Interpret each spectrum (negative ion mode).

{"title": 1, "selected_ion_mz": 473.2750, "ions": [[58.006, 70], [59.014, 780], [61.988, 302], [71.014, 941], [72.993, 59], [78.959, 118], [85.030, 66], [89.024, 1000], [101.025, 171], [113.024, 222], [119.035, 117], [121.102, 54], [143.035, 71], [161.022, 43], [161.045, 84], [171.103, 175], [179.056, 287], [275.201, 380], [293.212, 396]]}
Ion formula probably C24H41O9-. Class: Fatty Acyls. Energy setting: 27.5.
Annotated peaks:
59.014 C2H3O2-
71.014 C3H3O2-
72.993 C2HO3-
85.030 C4H5O2-
89.024 C3H5O3-
101.025 C4H5O3-
113.024 C5H5O3-
119.035 C4H7O4-
121.102 C9H13-
143.035 C6H7O4-
161.045 C6H9O5-
171.103 C9H15O3-
179.056 C6H11O6-

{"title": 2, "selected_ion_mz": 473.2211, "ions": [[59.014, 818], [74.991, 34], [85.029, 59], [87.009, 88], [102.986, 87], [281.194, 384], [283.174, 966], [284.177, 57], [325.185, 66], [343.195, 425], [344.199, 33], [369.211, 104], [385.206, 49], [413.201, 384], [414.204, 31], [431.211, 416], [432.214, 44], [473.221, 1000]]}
Losses from the precursor: C2H2O to 431.211, C2H4O2 to 413.201. Small ions: 87.009 C3H3O3-, 85.029 C4H5O2-, 59.014 C2H3O2-. Tentative formulas, best first: C23H37O8S- (90% of fragment height). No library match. Energy setting: 27.5.

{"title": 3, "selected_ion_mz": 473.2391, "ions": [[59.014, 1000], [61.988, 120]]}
Ion formula probably C23H37O10-. Energy setting: 27.5.
Annotated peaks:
59.014 C2H3O2-

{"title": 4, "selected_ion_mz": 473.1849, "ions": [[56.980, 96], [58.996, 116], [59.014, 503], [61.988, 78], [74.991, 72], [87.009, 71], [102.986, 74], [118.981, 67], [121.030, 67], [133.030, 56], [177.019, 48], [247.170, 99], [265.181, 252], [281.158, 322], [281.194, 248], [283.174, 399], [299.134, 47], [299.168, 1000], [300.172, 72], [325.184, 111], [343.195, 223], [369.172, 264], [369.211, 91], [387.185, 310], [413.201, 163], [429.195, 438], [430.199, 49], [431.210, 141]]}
Losses from the precursor: CO2 to 429.195, C3H2O3 to 387.185. Small ions: 87.009 C3H3O3-, 59.014 C2H3O2-. Formula: undetermined. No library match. Energy setting: 27.5.

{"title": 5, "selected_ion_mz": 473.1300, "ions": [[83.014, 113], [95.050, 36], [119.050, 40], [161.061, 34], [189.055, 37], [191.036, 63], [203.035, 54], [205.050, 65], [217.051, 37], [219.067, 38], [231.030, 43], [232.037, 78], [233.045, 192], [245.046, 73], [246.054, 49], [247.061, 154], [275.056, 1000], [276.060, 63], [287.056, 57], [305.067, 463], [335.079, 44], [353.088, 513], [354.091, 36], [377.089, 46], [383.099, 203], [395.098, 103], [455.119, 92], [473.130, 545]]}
Ion C20H25O13-, likely [M-H]- of C20H26O13; structure open. Energy setting: 27.5.
Annotated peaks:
83.014 C4H3O2-
119.050 C8H7O-
191.036 C10H7O4-
203.035 C11H7O4-
205.050 C11H9O4-
231.030 C12H7O5-
233.045 C12H9O5-
245.046 C13H9O5-
247.061 C13H11O5-
275.056 C14H11O6-
305.067 C15H13O7-
335.079 C16H15O8-
353.088 C16H17O9-
377.089 C18H17O9- (C2H8O4 lost)
383.099 C17H19O10- (C3H6O3 lost)
395.098 C18H19O10- (C2H6O3 lost)
473.130 C20H25O13- (precursor)
Candidates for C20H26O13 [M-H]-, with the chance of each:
CC(=O)c1c(O)c(C2OC(CO)C(O)C(O)C2O)c(O)c2c1OC1(C2)OC(CO)C(O)C1O: 38%
O=C(CO)c1cc(C2OC(CO)C(O)C(O)C2O)c(O)c2c1OC1(C2)OC(CO)C(O)C1O (in silico): 3%
not listed: 59%

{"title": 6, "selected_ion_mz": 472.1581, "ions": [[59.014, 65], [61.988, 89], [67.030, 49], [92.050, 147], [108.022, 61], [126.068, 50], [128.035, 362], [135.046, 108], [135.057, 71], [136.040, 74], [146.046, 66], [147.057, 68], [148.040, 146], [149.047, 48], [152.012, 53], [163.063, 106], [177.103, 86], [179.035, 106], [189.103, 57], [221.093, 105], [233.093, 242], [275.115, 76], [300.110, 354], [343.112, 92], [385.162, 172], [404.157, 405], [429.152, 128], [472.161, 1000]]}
The ion is C20H22N7O7-. Class: Carboxylic acids and derivatives. Energy setting: 27.5.
Annotated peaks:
59.014 C2H3O2-
67.030 C3H3N2-
92.050 C6H6N-
108.022 C6H4O2-•
126.068 C5H8N3O-
128.035 C5H6NO3-
135.046 C8H7O2-
135.057 C7H7N2O-
136.040 C7H6NO2-
146.046 C5H8NO4-
147.057 C8H7N2O-
148.040 C8H6NO2-
152.012 C7H4O4-•
163.063 C7H7N4O-
177.103 C10H13N2O-
179.035 C9H7O4-
189.103 C11H13N2O-
221.093 C11H13N2O3-
233.093 C10H11N5O2-•
429.152 C19H21N6O6- (HNCO lost)
472.161 C20H22N7O7- (precursor)

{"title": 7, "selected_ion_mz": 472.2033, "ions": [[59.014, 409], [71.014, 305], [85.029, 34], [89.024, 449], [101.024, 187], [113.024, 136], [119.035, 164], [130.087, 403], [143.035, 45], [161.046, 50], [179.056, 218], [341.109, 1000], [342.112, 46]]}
Small ions: 130.087 C6H12NO2-, 113.024 C5H5O3-, 101.024 C4H5O3-, 89.024 C3H5O3-, 71.014 C3H3O2-, 59.014 C2H3O2-. Formula: undetermined. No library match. Energy setting: 27.5.

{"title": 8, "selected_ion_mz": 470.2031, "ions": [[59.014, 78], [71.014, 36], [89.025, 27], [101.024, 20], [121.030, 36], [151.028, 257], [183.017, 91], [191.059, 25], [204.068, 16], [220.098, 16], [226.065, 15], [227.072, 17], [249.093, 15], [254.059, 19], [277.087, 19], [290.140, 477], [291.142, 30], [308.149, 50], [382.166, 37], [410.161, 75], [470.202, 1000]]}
Ion C22H32NO10-, likely [M-H]- of C22H33NO10; structure open. Energy setting: 27.5.
Annotated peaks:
59.014 C2H3O2-
71.014 C3H3O2-
89.025 C3H5O3-
101.024 C4H5O3-
121.030 C7H5O2-
151.028 C7H5NO3-•
183.017 C7H5NO5-•
290.140 C16H20NO4-
470.202 C22H32NO10- (precursor)

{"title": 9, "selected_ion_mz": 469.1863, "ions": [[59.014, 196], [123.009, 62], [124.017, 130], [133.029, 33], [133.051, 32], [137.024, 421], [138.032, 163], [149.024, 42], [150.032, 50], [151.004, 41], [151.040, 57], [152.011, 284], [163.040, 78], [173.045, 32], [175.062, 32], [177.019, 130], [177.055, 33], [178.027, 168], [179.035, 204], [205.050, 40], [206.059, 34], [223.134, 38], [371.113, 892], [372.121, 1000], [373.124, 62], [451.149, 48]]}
Ion formula probably C26H29O8-. Energy setting: 27.5.

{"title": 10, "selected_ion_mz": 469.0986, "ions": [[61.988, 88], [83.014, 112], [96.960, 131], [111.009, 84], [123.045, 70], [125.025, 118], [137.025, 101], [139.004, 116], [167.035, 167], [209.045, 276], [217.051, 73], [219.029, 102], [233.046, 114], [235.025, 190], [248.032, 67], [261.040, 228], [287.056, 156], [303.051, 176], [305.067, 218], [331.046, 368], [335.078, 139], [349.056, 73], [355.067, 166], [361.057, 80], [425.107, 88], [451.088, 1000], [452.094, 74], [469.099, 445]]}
Ion formula probably C20H21O13-. Energy setting: 27.5.
Annotated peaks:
83.014 C4H3O2-
111.009 C5H3O3-
123.045 C7H7O2-
125.025 C6H5O3-
137.025 C7H5O3-
167.035 C8H7O4-
209.045 C10H9O5-
217.051 C12H9O4-
233.046 C12H9O5-
235.025 C11H7O6-
261.040 C13H9O6-
287.056 C15H11O6-
303.051 C15H11O7-
305.067 C15H13O7-
331.046 C16H11O8-
335.078 C16H15O8-
349.056 C16H13O9-
355.067 C15H15O10-
361.057 C17H13O9-
451.088 C20H19O12- (H2O lost)
469.099 C20H21O13- (precursor)

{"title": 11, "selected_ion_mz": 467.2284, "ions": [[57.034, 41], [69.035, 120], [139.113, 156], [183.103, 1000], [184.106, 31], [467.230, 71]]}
Ion formula probably C24H35O9-. Energy setting: 27.5.
Annotated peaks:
57.034 C3H5O-
69.035 C4H5O-
139.113 C9H15O-
183.103 C10H15O3-
467.230 C24H35O9- (precursor)

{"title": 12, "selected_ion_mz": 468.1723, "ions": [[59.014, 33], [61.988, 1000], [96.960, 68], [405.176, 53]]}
Ion formula probably C18H30NO13-. Energy setting: 27.5.

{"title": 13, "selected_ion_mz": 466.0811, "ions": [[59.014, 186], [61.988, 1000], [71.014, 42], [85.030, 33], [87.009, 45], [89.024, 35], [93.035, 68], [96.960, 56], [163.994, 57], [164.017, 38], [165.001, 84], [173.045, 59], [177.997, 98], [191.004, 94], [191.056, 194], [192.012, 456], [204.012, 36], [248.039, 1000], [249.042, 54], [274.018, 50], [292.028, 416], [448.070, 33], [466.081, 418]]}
Tentative formulas, best first: C20H20NO10S- (94% of fragment height). Assuming C20H20NO10S-: assigned ions: 292.028 C13H10NO5S-, 274.018 C13H8NO4S-, 248.039 C12H10NO3S-, 192.012 C9H6NO2S-, 191.056 C7H11O6-, 191.004 C2H7O10-, 173.045 C7H9O5-, 165.001 C8H5O2S-, 96.960 HO4S-, 93.035 C6H5O-, 87.009 C3H3O3-, 71.014 C3H3O2-, 59.014 C2H3O2-. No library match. Energy setting: 27.5.

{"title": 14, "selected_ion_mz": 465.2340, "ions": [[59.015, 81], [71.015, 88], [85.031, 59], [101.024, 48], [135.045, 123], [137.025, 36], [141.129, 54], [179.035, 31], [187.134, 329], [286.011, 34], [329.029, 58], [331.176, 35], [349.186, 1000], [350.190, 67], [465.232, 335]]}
Ion formula probably C21H37O11-. Energy setting: 27.5.

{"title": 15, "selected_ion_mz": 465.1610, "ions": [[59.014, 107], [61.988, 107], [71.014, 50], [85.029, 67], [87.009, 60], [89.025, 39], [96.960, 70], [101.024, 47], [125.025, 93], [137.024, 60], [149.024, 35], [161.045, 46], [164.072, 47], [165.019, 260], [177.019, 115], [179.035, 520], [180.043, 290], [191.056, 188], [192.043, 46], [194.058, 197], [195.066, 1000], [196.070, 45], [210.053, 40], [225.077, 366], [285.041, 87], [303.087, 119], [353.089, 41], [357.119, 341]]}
Ion formula probably C19H29O13-. Energy setting: 27.5.
Annotated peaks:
59.014 C2H3O2-
71.014 C3H3O2-
85.029 C4H5O2-
87.009 C3H3O3-
101.024 C4H5O3-
125.025 C6H5O3-
137.024 C7H5O3-
161.045 C6H9O5-
165.019 C8H5O4-
177.019 C9H5O4-
179.035 C9H7O4-
180.043 C9H8O4-•
191.056 C7H11O6-
194.058 C10H10O4-•
195.066 C10H11O4-
225.077 C11H13O5-
303.087 C16H15O6-
353.089 C16H17O9-
357.119 C16H21O9-

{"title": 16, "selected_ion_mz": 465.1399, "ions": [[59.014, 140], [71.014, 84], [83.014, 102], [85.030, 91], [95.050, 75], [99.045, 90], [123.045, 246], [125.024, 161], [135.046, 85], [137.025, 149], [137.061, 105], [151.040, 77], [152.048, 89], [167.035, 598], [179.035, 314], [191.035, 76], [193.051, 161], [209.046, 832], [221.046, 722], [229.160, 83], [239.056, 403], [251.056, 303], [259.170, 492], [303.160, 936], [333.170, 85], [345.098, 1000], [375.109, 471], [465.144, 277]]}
Tentatively COc1cc(CCC(=O)c2c(O)cc(O)c(C3OC(CO)C(O)C(O)C3O)c2O)ccc1O (C22H26O11, [M-H]-). Energy setting: 27.5.
Annotated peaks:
59.014 C2H3O2-
71.014 C3H3O2-
83.014 C4H3O2-
85.030 C4H5O2-
95.050 C6H7O-
99.045 C5H7O2-
123.045 C7H7O2-
125.024 C6H5O3-
135.046 C8H7O2-
137.025 C7H5O3-
137.061 C8H9O2-
151.040 C8H7O3-
167.035 C8H7O4-
179.035 C9H7O4-
191.035 C10H7O4-
193.051 C10H9O4-
209.046 C10H9O5-
221.046 C11H9O5-
229.160 C16H21O-
239.056 C11H11O6-
251.056 C12H11O6-
303.160 C18H23O4-
345.098 C18H17O7-
375.109 C19H19O8- (C3H6O3 lost)
465.144 C22H25O11- (precursor)
Candidates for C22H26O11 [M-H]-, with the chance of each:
COc1cc(CCC(=O)c2c(O)cc(O)c(C3OC(CO)C(O)C(O)C3O)c2O)ccc1O: 65%
not listed: 35%

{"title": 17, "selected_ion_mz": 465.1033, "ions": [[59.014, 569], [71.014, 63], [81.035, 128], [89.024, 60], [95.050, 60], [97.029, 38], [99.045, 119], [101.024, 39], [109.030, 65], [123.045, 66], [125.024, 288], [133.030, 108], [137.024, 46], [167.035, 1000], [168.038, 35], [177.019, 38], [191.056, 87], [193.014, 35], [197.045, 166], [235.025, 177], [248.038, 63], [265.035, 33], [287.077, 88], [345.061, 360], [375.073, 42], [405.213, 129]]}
[M-H]- of C21H22O12; probably O=C1c2c(cc(O)c(C3OC(CO)C(O)C(O)C3O)c2O)OC(c2ccc(O)c(O)c2)C1O or a near isomer. Energy setting: 27.5.
Annotated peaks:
59.014 C2H3O2-
71.014 C3H3O2-
81.035 C5H5O-
89.024 C3H5O3-
95.050 C6H7O-
99.045 C5H7O2-
109.030 C6H5O2-
123.045 C7H7O2-
125.024 C6H5O3-
133.030 C8H5O2-
137.024 C7H5O3-
167.035 C8H7O4-
191.056 C7H11O6-
197.045 C9H9O5-
235.025 C11H7O6-
287.077 C12H15O8-
375.073 C18H15O9- (C3H6O3 lost)

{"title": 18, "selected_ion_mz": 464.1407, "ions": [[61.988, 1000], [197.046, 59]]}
Tentative formulas, best first: C18H26NO13- (92% of fragment height). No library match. Energy setting: 27.5.

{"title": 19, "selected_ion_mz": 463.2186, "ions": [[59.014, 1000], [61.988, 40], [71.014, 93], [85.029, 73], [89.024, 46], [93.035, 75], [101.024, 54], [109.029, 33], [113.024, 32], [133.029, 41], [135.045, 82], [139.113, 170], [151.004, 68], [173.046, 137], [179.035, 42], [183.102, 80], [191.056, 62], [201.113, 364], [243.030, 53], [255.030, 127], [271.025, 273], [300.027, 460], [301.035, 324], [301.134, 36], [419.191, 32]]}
Ion formula probably C21H35O11-. Energy setting: 27.5.
Annotated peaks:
59.014 C2H3O2-
71.014 C3H3O2-
85.029 C4H5O2-
89.024 C3H5O3-
93.035 C6H5O-
101.024 C4H5O3-
133.029 C8H5O2-
135.045 C8H7O2-
139.113 C9H15O-
173.046 C7H9O5-
179.035 C9H7O4-
183.102 C10H15O3-
191.056 C7H11O6-
201.113 C10H17O4-
243.030 C13H7O5-

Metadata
Source given for the study: Zanthoxylum armatum
Acquired on: Q Exactive
Dataset: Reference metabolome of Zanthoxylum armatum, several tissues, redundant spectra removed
